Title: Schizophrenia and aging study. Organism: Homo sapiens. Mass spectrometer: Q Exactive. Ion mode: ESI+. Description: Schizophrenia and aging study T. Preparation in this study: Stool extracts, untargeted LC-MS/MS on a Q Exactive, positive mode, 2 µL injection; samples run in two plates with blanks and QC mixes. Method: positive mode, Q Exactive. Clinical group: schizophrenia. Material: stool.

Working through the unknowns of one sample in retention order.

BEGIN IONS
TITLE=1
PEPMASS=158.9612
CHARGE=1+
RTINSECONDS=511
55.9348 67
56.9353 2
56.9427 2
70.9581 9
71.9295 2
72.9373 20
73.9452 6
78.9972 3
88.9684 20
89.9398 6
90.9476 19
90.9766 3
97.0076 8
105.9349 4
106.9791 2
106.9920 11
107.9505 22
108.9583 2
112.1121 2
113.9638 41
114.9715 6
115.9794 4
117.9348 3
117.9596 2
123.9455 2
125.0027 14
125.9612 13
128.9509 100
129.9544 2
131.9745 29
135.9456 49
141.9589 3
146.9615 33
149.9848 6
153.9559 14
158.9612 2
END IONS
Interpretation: Reads as inorganic or metal-containing ion.

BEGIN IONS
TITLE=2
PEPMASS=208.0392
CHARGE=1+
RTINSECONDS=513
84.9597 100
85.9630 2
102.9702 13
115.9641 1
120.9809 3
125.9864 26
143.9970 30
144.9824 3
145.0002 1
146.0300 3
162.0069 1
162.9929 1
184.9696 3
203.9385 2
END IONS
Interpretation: Likely calcium adduct ion: CaC7H10N3O2+.

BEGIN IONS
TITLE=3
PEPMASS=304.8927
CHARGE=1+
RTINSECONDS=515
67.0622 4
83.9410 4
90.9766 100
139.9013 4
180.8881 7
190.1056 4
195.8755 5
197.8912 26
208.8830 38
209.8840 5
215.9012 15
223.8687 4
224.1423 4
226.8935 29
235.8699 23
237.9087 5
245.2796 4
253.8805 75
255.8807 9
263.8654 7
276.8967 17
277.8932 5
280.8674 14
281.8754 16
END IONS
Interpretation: Reads as inorganic or metal-containing ion.

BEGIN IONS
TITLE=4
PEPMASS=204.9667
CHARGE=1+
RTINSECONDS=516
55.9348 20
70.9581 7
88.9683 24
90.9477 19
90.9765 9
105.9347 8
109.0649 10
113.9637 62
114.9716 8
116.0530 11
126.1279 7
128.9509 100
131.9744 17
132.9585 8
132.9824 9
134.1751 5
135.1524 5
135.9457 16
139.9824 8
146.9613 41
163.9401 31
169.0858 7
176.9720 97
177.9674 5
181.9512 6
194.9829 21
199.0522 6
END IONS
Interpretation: Reads as inorganic or metal-containing ion.

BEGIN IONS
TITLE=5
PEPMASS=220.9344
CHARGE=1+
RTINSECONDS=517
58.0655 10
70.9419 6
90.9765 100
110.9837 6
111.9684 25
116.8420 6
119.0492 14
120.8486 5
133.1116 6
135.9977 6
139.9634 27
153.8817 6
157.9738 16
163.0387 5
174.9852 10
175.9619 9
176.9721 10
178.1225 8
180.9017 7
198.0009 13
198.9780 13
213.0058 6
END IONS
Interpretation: Reads as inorganic or metal-containing ion.

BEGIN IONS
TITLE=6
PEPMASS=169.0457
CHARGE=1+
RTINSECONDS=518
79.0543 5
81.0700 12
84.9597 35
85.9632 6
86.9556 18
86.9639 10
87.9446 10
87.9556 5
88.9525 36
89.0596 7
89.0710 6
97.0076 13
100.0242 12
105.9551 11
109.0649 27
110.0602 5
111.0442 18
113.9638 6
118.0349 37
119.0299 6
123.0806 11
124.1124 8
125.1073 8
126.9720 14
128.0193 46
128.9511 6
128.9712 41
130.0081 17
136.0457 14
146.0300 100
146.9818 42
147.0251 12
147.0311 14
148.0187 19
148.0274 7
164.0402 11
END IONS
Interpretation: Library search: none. Formula: undetermined. Fragments with one fitting formula: 89.0596 C4H9O2+.

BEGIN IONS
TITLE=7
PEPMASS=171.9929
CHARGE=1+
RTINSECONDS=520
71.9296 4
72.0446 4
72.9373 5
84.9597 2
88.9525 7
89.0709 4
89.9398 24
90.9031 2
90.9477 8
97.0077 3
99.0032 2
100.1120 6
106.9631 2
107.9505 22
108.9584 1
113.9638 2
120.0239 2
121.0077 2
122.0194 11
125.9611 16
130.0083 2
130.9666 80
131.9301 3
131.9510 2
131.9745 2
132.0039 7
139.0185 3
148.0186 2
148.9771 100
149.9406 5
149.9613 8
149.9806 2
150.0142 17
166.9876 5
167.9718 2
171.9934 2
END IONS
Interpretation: Reads as inorganic or metal-containing ion.

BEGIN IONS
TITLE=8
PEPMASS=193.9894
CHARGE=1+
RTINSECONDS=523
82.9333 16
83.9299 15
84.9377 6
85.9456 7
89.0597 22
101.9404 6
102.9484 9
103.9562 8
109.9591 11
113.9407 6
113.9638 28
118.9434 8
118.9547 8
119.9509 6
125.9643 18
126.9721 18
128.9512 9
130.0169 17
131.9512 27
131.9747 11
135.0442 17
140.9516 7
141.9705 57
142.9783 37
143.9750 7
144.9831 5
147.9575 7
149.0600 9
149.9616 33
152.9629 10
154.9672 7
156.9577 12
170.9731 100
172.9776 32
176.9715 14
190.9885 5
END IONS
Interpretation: Reads as inorganic or metal-containing ion.
